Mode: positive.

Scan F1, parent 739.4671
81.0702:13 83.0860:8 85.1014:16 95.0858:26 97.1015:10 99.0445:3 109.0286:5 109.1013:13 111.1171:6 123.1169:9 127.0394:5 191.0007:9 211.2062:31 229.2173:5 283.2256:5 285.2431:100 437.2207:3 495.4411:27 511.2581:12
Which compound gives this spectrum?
A weak lead: SQDG 28:0, C37H70O12S, [M+H]+. Elutes at 5.4 min.
Fragment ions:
  511.2581 = C23H43O10S+
  495.4411 = C31H59O4+
  285.2431 = C17H33O3+
  229.2173 = C14H29O2+
  211.2062 = C14H27O+
  191.0007 = C6H7O5S+
  127.0394 = C6H7O3+
  123.1169 = C9H15+
  111.1171 = C8H15+
  109.1013 = C8H13+
  109.0286 = C6H5O2+
  97.1015 = C7H13+
  95.0858 = C7H11+
  85.1014 = C6H13+
  83.0860 = C6H11+
  81.0702 = C6H9+

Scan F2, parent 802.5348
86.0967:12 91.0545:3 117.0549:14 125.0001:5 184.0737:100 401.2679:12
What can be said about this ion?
Low-mass fragments fit 117.0549 C5H9O3+, 86.0967 C5H12N+. Elutes at 5.3 min.

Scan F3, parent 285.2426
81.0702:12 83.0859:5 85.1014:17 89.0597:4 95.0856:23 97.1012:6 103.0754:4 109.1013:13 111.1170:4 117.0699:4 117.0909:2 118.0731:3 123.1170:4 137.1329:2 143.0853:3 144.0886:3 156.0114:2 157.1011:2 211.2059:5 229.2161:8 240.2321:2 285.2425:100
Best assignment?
A weak lead: MG 14:0, C17H34O4, [M+H-H2O]+. Elutes at 5.3 min.
Fragment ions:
  285.2425 = C17H33O3+ (precursor)
  229.2161 = C14H29O2+
  211.2059 = C14H27O+
  137.1329 = C10H17+
  123.1170 = C9H15+
  117.0909 = C6H13O2+
  117.0699 = C9H9+
  111.1170 = C8H15+
  109.1013 = C8H13+
  103.0754 = C5H11O2+
  97.1012 = C7H13+
  95.0856 = C7H11+
  85.1014 = C6H13+
  83.0859 = C6H11+
  81.0702 = C6H9+

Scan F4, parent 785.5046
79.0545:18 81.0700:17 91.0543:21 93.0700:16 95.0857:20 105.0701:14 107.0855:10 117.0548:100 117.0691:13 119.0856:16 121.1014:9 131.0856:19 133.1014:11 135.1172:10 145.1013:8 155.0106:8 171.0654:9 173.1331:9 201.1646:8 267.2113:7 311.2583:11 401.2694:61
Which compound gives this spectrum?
Low-mass fragments fit 173.1331 C13H17+, 171.0654 C8H11O4+, 145.1013 C11H13+, 135.1172 C10H15+, 133.1014 C10H13+, 131.0856 C10H11+, 121.1014 C9H13+, 119.0856 C9H11+, 117.0548 C5H9O3+, 107.0855 C8H11+, 105.0701 C8H9+, 95.0857 C7H11+, 93.0700 C7H9+, 91.0543 C7H7+, 81.0700 C6H9+, 79.0545 C6H7+. Elutes at 5.3 min.

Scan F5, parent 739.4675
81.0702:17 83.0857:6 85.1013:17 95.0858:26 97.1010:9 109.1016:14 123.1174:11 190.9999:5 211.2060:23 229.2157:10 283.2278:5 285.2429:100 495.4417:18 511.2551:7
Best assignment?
A weak lead: SQDG 28:0, C37H70O12S, [M+H]+. Elutes at 5.3 min.
Fragment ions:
  495.4417 = C31H59O4+
  285.2429 = C17H33O3+
  283.2278 = C17H31O3+
  229.2157 = C14H29O2+
  211.2060 = C14H27O+
  123.1174 = C9H15+
  109.1016 = C8H13+
  97.1010 = C7H13+
  95.0858 = C7H11+
  85.1013 = C6H13+
  83.0857 = C6H11+
  81.0702 = C6H9+

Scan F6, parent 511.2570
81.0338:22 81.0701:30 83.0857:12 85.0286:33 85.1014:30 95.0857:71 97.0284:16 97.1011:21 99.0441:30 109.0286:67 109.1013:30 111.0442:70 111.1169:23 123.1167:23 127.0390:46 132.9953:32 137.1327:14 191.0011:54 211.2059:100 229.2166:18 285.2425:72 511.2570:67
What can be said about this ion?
A weak lead: SQMG 14:0, C23H44O11S, [M+H-H2O]+. Elutes at 5.3 min.
Fragment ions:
  511.2570 = C23H43O10S+ (precursor)
  285.2425 = C17H33O3+
  229.2166 = C14H29O2+
  211.2059 = C14H27O+
  191.0011 = C6H7O5S+
  137.1327 = C10H17+
  132.9953 = C4H5O3S+
  127.0390 = C6H7O3+
  123.1167 = C9H15+
  111.1169 = C8H15+
  111.0442 = C6H7O2+
  109.1013 = C8H13+
  109.0286 = C6H5O2+
  99.0441 = C5H7O2+
  97.1011 = C7H13+
  97.0284 = C5H5O2+
  95.0857 = C7H11+
  85.1014 = C6H13+
  85.0286 = C4H5O2+
  83.0857 = C6H11+
  81.0701 = C6H9+
  81.0338 = C5H5O+

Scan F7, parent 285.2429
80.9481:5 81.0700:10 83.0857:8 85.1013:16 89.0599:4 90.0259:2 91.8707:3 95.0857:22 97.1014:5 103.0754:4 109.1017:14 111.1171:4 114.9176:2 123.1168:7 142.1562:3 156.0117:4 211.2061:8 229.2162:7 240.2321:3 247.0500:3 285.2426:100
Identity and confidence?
A weak lead: MG 14:0, C17H34O4, [M+H-H2O]+. Elutes at 5.3 min.
Fragment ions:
  285.2426 = C17H33O3+ (precursor)
  229.2162 = C14H29O2+
  211.2061 = C14H27O+
  123.1168 = C9H15+
  111.1171 = C8H15+
  109.1017 = C8H13+
  103.0754 = C5H11O2+
  97.1014 = C7H13+
  95.0857 = C7H11+
  85.1013 = C6H13+
  83.0857 = C6H11+
  81.0700 = C6H9+

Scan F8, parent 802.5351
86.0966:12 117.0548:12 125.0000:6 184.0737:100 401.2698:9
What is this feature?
Low-mass fragments fit 117.0548 C5H9O3+, 86.0966 C5H12N+. Elutes at 5.4 min.

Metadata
Instrument: Q Exactive
Run type: pooled QC
Method: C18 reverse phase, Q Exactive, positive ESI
Study: Lab ETNP 2017 and 2018
